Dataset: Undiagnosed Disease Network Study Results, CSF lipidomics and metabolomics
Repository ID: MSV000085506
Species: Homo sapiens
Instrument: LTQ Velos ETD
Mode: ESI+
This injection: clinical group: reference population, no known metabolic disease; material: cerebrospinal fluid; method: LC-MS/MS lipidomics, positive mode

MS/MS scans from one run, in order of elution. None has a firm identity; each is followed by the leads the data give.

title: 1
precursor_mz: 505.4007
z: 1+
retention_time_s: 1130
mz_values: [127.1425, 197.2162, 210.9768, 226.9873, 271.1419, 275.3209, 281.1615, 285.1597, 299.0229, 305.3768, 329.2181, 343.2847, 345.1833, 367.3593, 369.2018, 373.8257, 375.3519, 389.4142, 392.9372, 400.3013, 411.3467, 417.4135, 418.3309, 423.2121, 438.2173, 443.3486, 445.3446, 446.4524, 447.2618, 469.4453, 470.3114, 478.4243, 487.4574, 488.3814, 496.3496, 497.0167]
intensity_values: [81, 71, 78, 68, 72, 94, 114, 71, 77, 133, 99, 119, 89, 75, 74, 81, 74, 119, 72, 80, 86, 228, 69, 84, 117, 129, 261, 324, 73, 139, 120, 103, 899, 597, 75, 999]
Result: Tentative composition C30H53N2O4+. A better scan would help confirm this.

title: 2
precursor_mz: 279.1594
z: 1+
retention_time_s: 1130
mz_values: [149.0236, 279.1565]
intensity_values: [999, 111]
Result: [M+H]+ of C16H22O4; a weak lead is Dibutyl phthalate, CCCCOC(=O)c1ccccc1C(=O)OCCCC or something close to it. Likely class: Benzene and substituted derivatives.
Peaks:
149.0236: C8H5O3+ (C8H18O lost)
279.1565: precursor
Possible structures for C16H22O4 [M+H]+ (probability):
52% Dibutyl phthalate, CCCCOC(=O)c1ccccc1C(=O)OCCCC
5% Octyl hydrogen phthalate, CCCCCCCCOC(=O)c1ccccc1C(=O)O
5% Diisobutyl phthalate, CC(C)COC(=O)c1ccccc1C(=O)OCC(C)C
38% other

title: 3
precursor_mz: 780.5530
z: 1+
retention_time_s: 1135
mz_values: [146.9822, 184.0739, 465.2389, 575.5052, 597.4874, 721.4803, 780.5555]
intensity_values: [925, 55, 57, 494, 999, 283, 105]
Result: C42H80NNaO8P+; most likely C42H80NO8P as [M+Na]+. No structure assigned. Likely class: Glycerophospholipids.
Peaks:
146.9822: C2H5NaO4P+
465.2389: C23H39NaO6P+
575.5052: C37H67O4+
721.4803: C39H71NaO8P+ (C3H9N lost)
780.5555: precursor

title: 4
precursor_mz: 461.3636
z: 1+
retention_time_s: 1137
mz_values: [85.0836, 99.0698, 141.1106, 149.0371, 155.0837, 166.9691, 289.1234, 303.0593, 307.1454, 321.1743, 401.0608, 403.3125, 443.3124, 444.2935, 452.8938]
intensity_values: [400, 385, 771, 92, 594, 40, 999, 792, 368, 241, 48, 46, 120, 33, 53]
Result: Tentative composition C29H49O4+. A better scan would help confirm this. Some main peaks are unassigned, so the spectrum may be mixed.

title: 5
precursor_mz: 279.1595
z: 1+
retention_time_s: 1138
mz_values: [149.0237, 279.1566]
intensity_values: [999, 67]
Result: C16H23O4+; most likely C16H22O4 as [M+H]+. No structure assigned. Likely class: Benzene and substituted derivatives.
Peaks:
149.0237: C8H5O3+ (C8H18O lost)
279.1566: precursor
Possible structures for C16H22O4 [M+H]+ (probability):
30% Dibutyl phthalate, CCCCOC(=O)c1ccccc1C(=O)OCCCC
7% Octyl hydrogen phthalate, CCCCCCCCOC(=O)c1ccccc1C(=O)O
7% Diisobutyl phthalate, CC(C)COC(=O)c1ccccc1C(=O)OCC(C)C
56% other

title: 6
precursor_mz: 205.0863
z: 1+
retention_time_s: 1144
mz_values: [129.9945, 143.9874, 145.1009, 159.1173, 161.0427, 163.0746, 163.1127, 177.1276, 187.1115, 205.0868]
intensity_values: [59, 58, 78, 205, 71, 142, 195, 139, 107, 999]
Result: Tentative composition C12H13O3+. A better scan would help confirm this.

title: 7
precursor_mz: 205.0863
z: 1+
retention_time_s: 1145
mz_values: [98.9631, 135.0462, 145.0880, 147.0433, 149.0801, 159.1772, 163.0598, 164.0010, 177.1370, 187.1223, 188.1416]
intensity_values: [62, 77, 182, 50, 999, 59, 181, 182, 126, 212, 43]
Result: Tentative composition C12H13O3+. A better scan would help confirm this. Some main peaks are unassigned, so the spectrum may be mixed.

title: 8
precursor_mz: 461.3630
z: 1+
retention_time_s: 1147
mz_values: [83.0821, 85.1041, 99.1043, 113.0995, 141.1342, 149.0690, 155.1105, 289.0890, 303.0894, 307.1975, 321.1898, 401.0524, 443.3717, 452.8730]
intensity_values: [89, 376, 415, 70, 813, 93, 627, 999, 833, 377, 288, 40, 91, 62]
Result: Tentative composition C29H49O4+. A better scan would help confirm this. Some main peaks are unassigned, so the spectrum may be mixed.

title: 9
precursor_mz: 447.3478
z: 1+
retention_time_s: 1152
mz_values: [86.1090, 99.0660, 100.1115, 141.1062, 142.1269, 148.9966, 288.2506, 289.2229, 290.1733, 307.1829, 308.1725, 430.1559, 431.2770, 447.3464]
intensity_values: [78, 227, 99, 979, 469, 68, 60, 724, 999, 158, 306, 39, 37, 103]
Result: Tentative composition C28H47O4+. A better scan would help confirm this. Some main peaks are unassigned, so the spectrum may be mixed.

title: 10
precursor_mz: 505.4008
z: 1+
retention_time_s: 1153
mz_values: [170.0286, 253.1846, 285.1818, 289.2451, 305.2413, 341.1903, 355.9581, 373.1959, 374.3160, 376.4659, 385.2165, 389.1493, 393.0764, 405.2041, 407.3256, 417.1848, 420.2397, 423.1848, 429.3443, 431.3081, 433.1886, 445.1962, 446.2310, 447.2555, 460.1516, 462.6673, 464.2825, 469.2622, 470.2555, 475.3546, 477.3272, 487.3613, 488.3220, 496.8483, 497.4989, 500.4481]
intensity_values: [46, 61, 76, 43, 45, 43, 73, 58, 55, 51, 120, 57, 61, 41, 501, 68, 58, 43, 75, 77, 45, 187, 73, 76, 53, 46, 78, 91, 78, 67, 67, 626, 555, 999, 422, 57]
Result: Tentative composition C30H53N2O4+. A better scan would help confirm this.

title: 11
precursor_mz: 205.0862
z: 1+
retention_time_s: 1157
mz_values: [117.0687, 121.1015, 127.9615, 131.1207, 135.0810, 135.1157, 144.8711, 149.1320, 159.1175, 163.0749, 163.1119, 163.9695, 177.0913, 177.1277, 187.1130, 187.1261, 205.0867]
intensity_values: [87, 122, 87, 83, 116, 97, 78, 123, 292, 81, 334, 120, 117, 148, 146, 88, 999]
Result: Tentative composition C12H13O3+. A better scan would help confirm this.

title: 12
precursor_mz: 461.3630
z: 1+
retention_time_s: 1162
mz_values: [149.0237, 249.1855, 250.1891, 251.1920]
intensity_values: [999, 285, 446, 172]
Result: C29H49O4+; most likely C29H48O4 as [M+H]+. No structure assigned. Likely class: Benzene and substituted derivatives.
Peaks:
149.0237: C8H5O3+
249.1855: C16H25O2+
Possible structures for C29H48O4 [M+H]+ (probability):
30% 1-O-decyl 2-O-undecyl benzene-1,2-dicarboxylate, CCCCCCCCCCCOC(=O)c1ccccc1C(=O)OCCCCCCCCCC
11% 2-henicosoxycarbonylbenzoic acid, CCCCCCCCCCCCCCCCCCCCCOC(=O)c1ccccc1C(=O)O
4% 2-O-heptan-2-yl 1-O-tetradecyl benzene-1,2-dicarboxylate, CCCCCCCCCCCCCCOC(=O)c1ccccc1C(=O)OC(C)CCCCC
3% CCCCCCCCCCCCCOC(=O)c1ccccc1C(=O)OC(C)CCCC(C)C
3% 2-O-hexadecyl 1-O-pentyl benzene-1,2-dicarboxylate, CCCCCCCCCCCCCCCCOC(=O)c1ccccc1C(=O)OCCCCC
49% other

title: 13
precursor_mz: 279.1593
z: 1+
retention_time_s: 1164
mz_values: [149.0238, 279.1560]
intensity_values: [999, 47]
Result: [M+H]+ of C16H22O4; a weak lead is Dibutyl phthalate, CCCCOC(=O)c1ccccc1C(=O)OCCCC or something close to it. Likely class: Benzene and substituted derivatives.
Peaks:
149.0238: C8H5O3+ (C8H18O lost)
Possible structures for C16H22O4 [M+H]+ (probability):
52% Dibutyl phthalate, CCCCOC(=O)c1ccccc1C(=O)OCCCC
6% Diisobutyl phthalate, CC(C)COC(=O)c1ccccc1C(=O)OCC(C)C
5% Octyl hydrogen phthalate, CCCCCCCCOC(=O)c1ccccc1C(=O)O
37% other

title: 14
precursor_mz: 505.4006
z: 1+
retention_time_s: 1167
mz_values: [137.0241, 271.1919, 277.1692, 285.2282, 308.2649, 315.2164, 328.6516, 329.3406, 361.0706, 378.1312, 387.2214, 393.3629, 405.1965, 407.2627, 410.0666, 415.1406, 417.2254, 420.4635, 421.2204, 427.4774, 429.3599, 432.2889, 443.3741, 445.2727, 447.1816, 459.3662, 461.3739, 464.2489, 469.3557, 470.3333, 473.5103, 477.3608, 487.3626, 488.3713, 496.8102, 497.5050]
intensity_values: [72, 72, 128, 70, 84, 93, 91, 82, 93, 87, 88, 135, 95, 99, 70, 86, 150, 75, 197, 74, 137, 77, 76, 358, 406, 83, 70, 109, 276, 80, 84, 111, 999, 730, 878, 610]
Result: Tentative composition C30H53N2O4+. A better scan would help confirm this.

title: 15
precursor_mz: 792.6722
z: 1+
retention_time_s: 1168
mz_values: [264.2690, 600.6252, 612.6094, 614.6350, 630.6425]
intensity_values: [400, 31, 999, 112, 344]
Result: C48H90NO7+; most likely C48H91NO8 as [M+H-H2O]+. No structure assigned.
Peaks:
264.2690: C18H34N+
612.6094: C42H78NO+ (C6H12O6 lost)

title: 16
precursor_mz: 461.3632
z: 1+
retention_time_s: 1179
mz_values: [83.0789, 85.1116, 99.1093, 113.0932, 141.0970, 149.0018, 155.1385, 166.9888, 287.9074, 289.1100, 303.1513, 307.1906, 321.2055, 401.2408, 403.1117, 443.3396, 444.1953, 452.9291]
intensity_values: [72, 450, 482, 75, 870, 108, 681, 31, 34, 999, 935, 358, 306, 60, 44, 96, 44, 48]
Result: Tentative composition C29H49O4+. A better scan would help confirm this. Some main peaks are unassigned, so the spectrum may be mixed.
